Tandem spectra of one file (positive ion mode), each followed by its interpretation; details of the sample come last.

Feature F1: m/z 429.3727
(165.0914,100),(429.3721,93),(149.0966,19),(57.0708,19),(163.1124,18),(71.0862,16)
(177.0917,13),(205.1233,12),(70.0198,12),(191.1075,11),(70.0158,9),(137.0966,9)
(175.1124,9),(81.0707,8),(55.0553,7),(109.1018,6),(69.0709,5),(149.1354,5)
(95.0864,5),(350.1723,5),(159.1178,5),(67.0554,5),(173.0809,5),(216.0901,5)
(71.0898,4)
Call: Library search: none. Tentative formulas, best first: C29H49O2+ 0.89. If C29H49O2+: assigned ions: 205.1233 C13H17O2+, 191.1075 C12H15O2+, 177.0917 C11H13O2+, 175.1124 C12H15O+, 165.0914 C10H13O2+, 163.1124 C11H15O+, 159.1178 C12H15+, 149.0966 C10H13O+, 137.0966 C9H13O+, 109.1018 C8H13+, 95.0864 C7H11+, 81.0707 C6H9+, 71.0862 C5H11+, 69.0709 C5H9+, 67.0554 C5H7+, 57.0708 C4H9+, 55.0553 C4H7+. Retention 278 s.

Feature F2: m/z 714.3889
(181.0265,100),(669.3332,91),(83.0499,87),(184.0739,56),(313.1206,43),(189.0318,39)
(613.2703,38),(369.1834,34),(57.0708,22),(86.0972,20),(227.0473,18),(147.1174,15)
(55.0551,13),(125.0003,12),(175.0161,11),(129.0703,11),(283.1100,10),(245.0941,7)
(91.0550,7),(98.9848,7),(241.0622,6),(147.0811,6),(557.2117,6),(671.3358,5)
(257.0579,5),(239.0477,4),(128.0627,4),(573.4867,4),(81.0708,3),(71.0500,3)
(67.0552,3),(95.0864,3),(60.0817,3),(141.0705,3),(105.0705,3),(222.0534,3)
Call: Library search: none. No formula scored well. Mass differences fit C2H7N to 669.3332. By mass alone: 147.1174 C11H15+, 129.0703 C10H9+, 91.0550 C7H7+, 86.0972 C5H12N+, 83.0499 C5H7O+, 57.0708 C4H9+, 55.0551 C4H7+. Retention 203 s.

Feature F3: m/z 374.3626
(374.3636,100) = precursor,(88.0764,34) = C4H10NO+,(326.3423,30),(56.0504,10) = C3H6N+,(74.0608,9) = C3H8NO+,(118.0868,7) = C5H12NO2+
(57.0708,6) = C4H9+,(122.0817,5) = C4H12NO3+,(58.0660,5) = C3H8N+,(71.0864,4) = C5H11+,(356.3525,2),(85.1019,2) = C6H13+
(60.0453,2) = C2H6NO+,(86.0608,1),(104.0710,1)
Call: [M+H]+ of C22H47NO3; a weak lead is N,N-bis(2-hydroxyethyl)octadecan-1-amine oxide, CCCCCCCCCCCCCCCCCC[N+]([O-])(CCO)CCO or something close to it. Likely class: Organonitrogen compounds. Estimated probability 0.60. Retention 180 s.
Candidates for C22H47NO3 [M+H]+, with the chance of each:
N,N-bis(2-hydroxyethyl)octadecan-1-amine oxide, CCCCCCCCCCCCCCCCCC[N+]([O-])(CCO)CCO 0.60
other 0.40

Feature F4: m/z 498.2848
(313.2741,100),(88.0401,60) = C3H6NO2+,(57.0707,28) = C4H9+,(98.9848,27) = H4O4P+,(155.0110,24) = C3H8O5P+,(106.0505,20) = C3H8NO3+
(71.0864,20) = C5H11+,(393.2395,16),(95.0862,13) = C7H11+,(326.2701,11) = C19H36NO3+,(86.0973,11) = C5H12N+,(60.0453,11) = C2H6NO+
(85.1019,10) = C6H13+,(57.0343,8) = C3H5O+,(184.0738,8) = C5H15NO4P+,(81.0710,7) = C6H9+,(238.2711,6),(147.0170,5)
(163.1809,5),(139.0868,4)
Call: The ion is C22H45NO9P+. Likely class: Glycerophospholipids. Estimated probability 1.00. Retention 349 s.

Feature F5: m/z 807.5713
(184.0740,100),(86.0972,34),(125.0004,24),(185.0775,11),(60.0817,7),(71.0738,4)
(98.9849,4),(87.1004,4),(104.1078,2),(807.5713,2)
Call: Likely the lipid PC 38:6 (C46H80NO8P, [M+H]+). What was isolated is the M+1 isotope of that ion. Estimated probability 0.75. Retention 253 s.

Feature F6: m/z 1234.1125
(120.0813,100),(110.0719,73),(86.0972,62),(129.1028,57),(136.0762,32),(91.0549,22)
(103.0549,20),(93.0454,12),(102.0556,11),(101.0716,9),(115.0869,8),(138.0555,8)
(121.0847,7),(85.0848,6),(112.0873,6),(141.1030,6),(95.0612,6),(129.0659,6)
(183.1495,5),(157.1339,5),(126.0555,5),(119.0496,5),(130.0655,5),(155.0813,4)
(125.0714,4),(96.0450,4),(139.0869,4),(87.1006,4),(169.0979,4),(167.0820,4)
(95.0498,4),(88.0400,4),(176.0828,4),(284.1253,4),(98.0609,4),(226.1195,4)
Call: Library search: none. No formula scored well. By mass alone: 141.1030 C7H13N2O+, 129.1028 C6H13N2O+, 120.0813 C8H10N+, 115.0869 C5H11N2O+, 112.0873 C5H10N3+, 110.0719 C5H8N3+, 103.0549 C8H7+, 102.0556 C4H8NO2+, 101.0716 C4H9N2O+, 95.0612 C5H7N2+, 93.0454 C5H5N2+, 91.0549 C7H7+, 86.0972 C5H12N+. Retention 360 s.

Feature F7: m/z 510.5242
(510.5259,100) = precursor,(226.2534,33) = C15H32N+,(311.2949,24),(57.0708,19) = C4H9+,(254.2850,13) = C17H36N+,(244.2638,12)
(283.2641,11) = C18H35O2+,(71.0865,9) = C5H11+,(62.0609,6) = C2H8NO+,(85.1019,5) = C6H13+,(272.2958,4) = C17H38NO+,(81.0708,3) = C6H9+
(67.0549,2) = C5H7+,(58.0662,2) = C3H8N+,(69.0706,2) = C5H9+,(226.2755,2),(83.0861,1) = C6H11+,(95.0865,1)
(393.8646,1),(427.8678,1),(277.3301,1),(109.1016,1),(397.2129,1),(55.0551,1)
Call: Ion formula probably C33H68NO2+. Estimated probability 0.65. Retention 225 s.

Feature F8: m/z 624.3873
(184.0739,100) = C5H15NO4P+,(86.0972,36) = C5H12N+,(125.0003,23) = C2H6O4P+,(624.3882,12) = precursor,(60.0817,8) = C3H10N+,(71.0738,4)
(98.9848,4),(104.1076,3),(439.3430,2)
Call: Tentatively the lipid PC 22:1;O2 (C30H58NO10P, [M+H]+). Estimated probability 0.94. Retention 183 s.

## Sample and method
Sample origin: Mus musculus
MS platform: Q Exactive Plus
Treatment: influenza A virus infection
Health: influenza
Latitude and longitude as deposited: 35.19 N, 97.44 W
Method: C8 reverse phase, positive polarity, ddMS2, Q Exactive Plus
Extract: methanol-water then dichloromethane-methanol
Material: plasma
Study: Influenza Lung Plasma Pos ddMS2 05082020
